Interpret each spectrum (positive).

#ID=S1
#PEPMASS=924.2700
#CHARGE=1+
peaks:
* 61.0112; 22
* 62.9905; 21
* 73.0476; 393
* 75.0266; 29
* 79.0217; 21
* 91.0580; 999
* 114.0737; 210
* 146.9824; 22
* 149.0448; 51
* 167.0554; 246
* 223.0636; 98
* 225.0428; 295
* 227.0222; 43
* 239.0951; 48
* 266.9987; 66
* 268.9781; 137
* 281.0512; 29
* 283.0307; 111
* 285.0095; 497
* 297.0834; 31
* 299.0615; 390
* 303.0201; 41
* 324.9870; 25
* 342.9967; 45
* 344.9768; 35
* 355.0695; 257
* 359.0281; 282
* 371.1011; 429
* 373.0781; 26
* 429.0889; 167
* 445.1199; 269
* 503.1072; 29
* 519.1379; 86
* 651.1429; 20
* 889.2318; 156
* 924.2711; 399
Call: Likely siloxane background ion. (p = 0.95). Elutes at 15.1 min.

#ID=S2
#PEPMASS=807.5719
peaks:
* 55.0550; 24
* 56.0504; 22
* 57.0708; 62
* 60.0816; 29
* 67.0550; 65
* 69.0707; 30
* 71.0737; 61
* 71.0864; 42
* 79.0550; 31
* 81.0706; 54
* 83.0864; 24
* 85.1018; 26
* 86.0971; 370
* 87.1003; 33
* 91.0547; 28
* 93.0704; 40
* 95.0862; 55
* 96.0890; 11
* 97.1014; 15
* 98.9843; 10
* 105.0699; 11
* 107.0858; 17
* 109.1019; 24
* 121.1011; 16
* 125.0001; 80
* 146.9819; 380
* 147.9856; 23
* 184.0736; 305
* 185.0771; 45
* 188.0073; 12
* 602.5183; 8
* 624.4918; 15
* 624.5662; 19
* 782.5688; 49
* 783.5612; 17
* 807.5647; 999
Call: Ion formula probably C46H81NO8P+. Likely class: Glycerophospholipids. What was isolated is the M+1 isotope of that ion. (p = 0.80). Elutes at 15.2 min.

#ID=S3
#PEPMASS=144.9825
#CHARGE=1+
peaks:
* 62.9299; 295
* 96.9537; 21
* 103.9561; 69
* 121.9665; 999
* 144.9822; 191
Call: Likely inorganic or metal-containing ion. (p = 0.80). Elutes at 15.2 min.

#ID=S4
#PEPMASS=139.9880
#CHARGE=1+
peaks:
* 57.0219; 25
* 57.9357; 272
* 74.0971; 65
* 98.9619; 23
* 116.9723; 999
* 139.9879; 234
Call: Likely inorganic or metal-containing ion. (p = 0.80). Elutes at 15.2 min.

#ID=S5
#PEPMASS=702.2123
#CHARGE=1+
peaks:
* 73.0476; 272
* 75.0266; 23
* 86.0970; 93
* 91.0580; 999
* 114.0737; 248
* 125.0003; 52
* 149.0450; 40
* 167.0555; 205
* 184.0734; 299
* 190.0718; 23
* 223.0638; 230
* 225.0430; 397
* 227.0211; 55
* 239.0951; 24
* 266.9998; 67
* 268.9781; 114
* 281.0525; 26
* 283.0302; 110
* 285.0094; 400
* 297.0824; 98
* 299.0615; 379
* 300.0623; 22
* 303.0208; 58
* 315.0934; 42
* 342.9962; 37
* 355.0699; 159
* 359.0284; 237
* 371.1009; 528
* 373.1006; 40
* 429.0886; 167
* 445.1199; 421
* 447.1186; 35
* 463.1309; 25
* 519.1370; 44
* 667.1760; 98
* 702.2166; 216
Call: Likely siloxane background ion. (p = 0.95). Elutes at 15.2 min.

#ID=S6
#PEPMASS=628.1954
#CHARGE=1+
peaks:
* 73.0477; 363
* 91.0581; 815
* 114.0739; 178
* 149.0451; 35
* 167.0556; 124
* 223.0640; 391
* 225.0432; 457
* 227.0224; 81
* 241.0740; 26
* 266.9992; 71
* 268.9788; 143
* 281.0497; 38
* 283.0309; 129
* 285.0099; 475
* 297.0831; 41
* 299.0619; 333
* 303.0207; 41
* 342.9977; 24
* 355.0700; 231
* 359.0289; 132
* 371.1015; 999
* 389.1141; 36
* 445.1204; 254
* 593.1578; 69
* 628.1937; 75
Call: Likely siloxane background ion. (p = 0.95). Elutes at 15.2 min.

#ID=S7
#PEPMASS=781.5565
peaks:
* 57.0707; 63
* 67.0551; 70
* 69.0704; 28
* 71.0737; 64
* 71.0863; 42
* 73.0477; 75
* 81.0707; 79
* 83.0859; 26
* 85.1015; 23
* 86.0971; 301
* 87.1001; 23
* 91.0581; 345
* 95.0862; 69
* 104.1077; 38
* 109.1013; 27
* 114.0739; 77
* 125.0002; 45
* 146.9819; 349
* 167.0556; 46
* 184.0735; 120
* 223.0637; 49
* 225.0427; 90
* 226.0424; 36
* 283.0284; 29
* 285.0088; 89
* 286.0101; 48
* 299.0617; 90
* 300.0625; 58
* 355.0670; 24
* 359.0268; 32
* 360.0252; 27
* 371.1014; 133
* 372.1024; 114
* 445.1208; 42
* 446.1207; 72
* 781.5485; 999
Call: Unknown. Elutes at 15.2 min.

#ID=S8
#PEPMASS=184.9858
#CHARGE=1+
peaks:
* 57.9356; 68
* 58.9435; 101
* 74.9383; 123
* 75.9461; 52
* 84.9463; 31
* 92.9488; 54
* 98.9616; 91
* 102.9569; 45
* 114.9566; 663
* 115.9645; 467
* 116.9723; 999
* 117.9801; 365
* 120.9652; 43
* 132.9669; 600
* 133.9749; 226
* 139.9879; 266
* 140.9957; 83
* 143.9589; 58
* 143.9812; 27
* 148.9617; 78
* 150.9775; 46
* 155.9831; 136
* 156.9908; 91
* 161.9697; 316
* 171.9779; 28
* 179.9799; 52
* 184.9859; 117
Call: Likely inorganic or metal-containing ion. (p = 0.80). Elutes at 15.1 min.

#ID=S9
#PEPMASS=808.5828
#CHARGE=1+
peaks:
* 55.0552; 30 [C4H7+]
* 56.0504; 12
* 57.0708; 61 [C4H9+]
* 67.0551; 87 [C5H7+]
* 69.0707; 35 [C5H9+]
* 71.0738; 52
* 71.0864; 44 [C5H11+]
* 79.0551; 20 [C6H7+]
* 81.0706; 83 [C6H9+]
* 83.0863; 28 [C6H11+]
* 85.1022; 19 [C6H13+]
* 86.0971; 257 [C5H12N+]
* 91.0547; 14
* 93.0707; 21 [C7H9+]
* 95.0862; 92 [C7H11+]
* 97.1018; 18 [C7H13+]
* 105.0703; 9
* 107.0861; 8
* 109.1017; 34 [C8H13+]
* 121.1017; 11
* 123.1171; 15
* 125.0002; 13
* 146.9819; 400 [C2H5NaO4P+]
* 184.0731; 14
* 188.0083; 8
* 465.2369; 10
* 603.5375; 24 [C39H71O4+]
* 625.5157; 18
* 808.5827; 999 [C44H84NNaO8P+ precursor]
Call: Ion formula probably C44H84NNaO8P+. (p = 0.81). Elutes at 15.2 min.

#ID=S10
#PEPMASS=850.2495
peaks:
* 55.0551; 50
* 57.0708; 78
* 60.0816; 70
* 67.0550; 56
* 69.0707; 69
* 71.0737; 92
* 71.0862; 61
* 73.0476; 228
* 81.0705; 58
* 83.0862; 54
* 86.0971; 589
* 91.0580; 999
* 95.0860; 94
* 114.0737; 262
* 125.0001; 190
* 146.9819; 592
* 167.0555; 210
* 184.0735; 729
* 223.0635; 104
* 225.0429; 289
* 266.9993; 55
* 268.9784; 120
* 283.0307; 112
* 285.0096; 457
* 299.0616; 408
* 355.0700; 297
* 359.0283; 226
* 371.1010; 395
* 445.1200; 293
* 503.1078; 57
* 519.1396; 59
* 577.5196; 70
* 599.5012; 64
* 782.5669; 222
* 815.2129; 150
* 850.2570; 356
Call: Unassigned. Elutes at 15.2 min.

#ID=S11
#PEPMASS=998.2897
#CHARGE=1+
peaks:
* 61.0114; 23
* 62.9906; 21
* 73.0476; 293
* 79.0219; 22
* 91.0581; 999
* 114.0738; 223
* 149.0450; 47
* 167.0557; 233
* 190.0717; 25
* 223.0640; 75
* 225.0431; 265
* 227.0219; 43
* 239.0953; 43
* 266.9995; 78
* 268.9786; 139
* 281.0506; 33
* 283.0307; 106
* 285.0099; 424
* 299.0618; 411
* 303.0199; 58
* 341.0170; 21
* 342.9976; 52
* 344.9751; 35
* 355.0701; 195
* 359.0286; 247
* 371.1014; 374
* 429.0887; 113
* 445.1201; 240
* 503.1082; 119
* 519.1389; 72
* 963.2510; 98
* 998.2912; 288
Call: Likely siloxane background ion. (p = 0.95). Elutes at 15.2 min.

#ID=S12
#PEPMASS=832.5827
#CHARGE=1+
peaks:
* 53.0394; 8
* 55.0551; 15 [C4H7+]
* 56.0504; 14 [C3H6N+]
* 57.0708; 48 [C4H9+]
* 67.0550; 41 [C5H7+]
* 69.0707; 18 [C5H9+]
* 71.0737; 48
* 71.0863; 31 [C5H11+]
* 79.0549; 26 [C6H7+]
* 81.0706; 38 [C6H9+]
* 83.0861; 13 [C6H11+]
* 85.1019; 15 [C6H13+]
* 86.0971; 220 [C5H12N+]
* 91.0549; 50 [C7H7+]
* 93.0704; 22 [C7H9+]
* 95.0861; 36 [C7H11+]
* 97.1018; 7
* 105.0703; 27 [C8H9+]
* 107.0859; 8
* 109.1015; 14 [C8H13+]
* 117.0700; 6
* 119.0859; 17 [C9H11+]
* 121.1012; 6
* 124.9997; 14
* 131.0858; 6
* 133.1014; 10
* 146.9819; 248 [C2H5NaO4P+]
* 184.0734; 34
* 188.0081; 6
* 341.3050; 21 [C21H41O3+]
* 489.2365; 10
* 649.5148; 32
* 832.5820; 999 [C46H84NNaO8P+ precursor]
Call: Likely formula C46H84NO8P ([M+Na]+, ion C46H84NNaO8P+). Likely class: Glycerophospholipids. (p = 0.84). Elutes at 15.2 min.

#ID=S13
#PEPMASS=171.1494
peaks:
* 55.0551; 101 [C4H7+]
* 62.9825; 127
* 72.0451; 588 [C3H6NO+ (C6H13N lost)]
* 83.0863; 166 [C6H11+ (C3H8N2O lost)]
* 89.0715; 714 [C3H9N2O+ (C6H10 lost)]
* 129.9878; 32
* 171.1492; 999 [C9H19N2O+ precursor]
Call: Likely 3-Cyclohexyl-1,1-dimethylurea, CN(C)C(=O)NC1CCCCC1 (C9H18N2O, [M+H]+). (p = 0.72). Elutes at 15.1 min.
Candidates for C9H18N2O [M+H]+, with the chance of each: 72% 3-Cyclohexyl-1,1-dimethylurea, CN(C)C(=O)NC1CCCCC1; 28% not listed

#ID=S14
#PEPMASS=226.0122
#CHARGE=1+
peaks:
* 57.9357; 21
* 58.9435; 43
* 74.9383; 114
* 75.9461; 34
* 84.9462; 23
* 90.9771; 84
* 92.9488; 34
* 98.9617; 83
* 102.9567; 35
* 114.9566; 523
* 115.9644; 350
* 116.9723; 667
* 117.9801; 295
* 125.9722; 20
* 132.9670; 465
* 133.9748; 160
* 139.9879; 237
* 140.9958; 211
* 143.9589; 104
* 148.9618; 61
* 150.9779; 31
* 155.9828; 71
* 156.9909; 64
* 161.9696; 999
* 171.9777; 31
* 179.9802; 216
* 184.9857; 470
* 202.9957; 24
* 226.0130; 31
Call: Likely inorganic or metal-containing ion. (p = 0.80). Elutes at 15.1 min.

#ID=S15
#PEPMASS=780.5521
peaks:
* 55.0551; 22 [C4H7+]
* 57.0708; 59 [C4H9+]
* 67.0551; 67 [C5H7+]
* 69.0708; 27 [C5H9+]
* 71.0738; 48
* 71.0864; 42 [C5H11+]
* 73.0476; 67
* 79.0550; 20 [C6H7+]
* 81.0706; 72 [C6H9+]
* 83.0862; 22 [C6H11+]
* 85.1018; 20 [C6H13+]
* 86.0971; 264 [C5H12N+]
* 91.0581; 252
* 93.0704; 21 [C7H9+]
* 95.0861; 74 [C7H11+]
* 104.1076; 20 [C5H14NO+]
* 109.1016; 29 [C8H13+]
* 114.0737; 50
* 125.0002; 40
* 146.9819; 302 [C2H5NaO4P+]
* 167.0558; 41
* 184.0736; 136
* 223.0641; 39 [C14H9NO2+•]
* 225.0428; 96
* 268.9776; 28
* 283.0301; 28
* 285.0091; 71
* 299.0614; 88
* 355.0696; 26
* 359.0292; 41
* 371.1012; 139
* 373.1008; 20
* 445.1198; 69
* 519.1386; 19
* 575.5037; 21
* 780.5500; 999 [C42H80NNaO8P+ precursor]
Call: Likely formula C42H80NO8P ([M+Na]+, ion C42H80NNaO8P+). This scan alone may not settle the call. (p = 0.82). Elutes at 15.2 min.

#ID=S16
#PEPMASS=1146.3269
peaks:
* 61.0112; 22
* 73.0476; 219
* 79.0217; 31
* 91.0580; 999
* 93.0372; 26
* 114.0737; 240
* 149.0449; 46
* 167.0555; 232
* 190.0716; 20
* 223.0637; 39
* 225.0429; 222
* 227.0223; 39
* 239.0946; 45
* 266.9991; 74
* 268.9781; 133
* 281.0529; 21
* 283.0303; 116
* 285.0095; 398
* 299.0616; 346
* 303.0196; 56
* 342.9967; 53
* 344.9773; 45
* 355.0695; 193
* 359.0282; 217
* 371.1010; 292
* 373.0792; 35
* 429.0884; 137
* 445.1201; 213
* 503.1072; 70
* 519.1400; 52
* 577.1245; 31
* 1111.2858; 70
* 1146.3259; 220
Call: Likely siloxane background ion. (p = 0.95). Elutes at 15.1 min.

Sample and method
Study design: Human samples measured on a Q Exactive instrument, with pooled QC and blank runs.
Run type: blank
Method: Q Exactive
Data set: data grenoble-08-06-2020-blabla
Keywords: chu
